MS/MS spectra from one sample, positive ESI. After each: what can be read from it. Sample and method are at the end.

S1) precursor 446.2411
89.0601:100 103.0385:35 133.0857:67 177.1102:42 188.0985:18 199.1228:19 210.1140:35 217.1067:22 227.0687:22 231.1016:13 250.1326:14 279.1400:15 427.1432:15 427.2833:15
Small ions: 133.0857 C6H13O3+, 103.0385 C4H7O3+, 89.0601 C4H9O2+. Commonly read as 133.0857 (polyethylene glycol unit), 89.0601 (polyethylene glycol unit), though other structures fit. Formula: undetermined. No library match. It comes off at 191 s.

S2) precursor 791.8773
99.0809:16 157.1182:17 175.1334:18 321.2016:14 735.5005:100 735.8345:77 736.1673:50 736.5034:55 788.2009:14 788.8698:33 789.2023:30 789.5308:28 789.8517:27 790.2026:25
Small ions: 99.0809 C6H11O+. Formula: undetermined. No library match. It comes off at 593 s.

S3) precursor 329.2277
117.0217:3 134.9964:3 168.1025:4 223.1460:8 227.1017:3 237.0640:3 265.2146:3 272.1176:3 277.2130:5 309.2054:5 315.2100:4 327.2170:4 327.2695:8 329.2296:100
Formula: undetermined. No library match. It comes off at 295 s.

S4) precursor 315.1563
91.0553:4 107.0492:74[C7H7O+] 108.0487:6 121.0660:4 133.0640:100[C9H9O+] 134.0658:13 149.0593:11[C9H9O2+] 160.1368:4 177.0904:10[C11H13O2+] 191.1049:10 270.1119:3 277.1246:5 295.1818:4 313.1590:5
Tentative composition C17H24NaO4+. Another ion of the same compound would help confirm this. It comes off at 210 s.

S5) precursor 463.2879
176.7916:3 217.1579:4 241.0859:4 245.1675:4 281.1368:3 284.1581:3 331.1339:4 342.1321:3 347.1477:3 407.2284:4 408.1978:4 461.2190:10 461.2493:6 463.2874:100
Formula: undetermined. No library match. It comes off at 206 s.

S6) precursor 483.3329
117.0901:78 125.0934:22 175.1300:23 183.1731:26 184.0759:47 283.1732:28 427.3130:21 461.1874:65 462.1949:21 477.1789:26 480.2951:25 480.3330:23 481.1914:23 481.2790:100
Formula: undetermined. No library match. It comes off at 312 s.
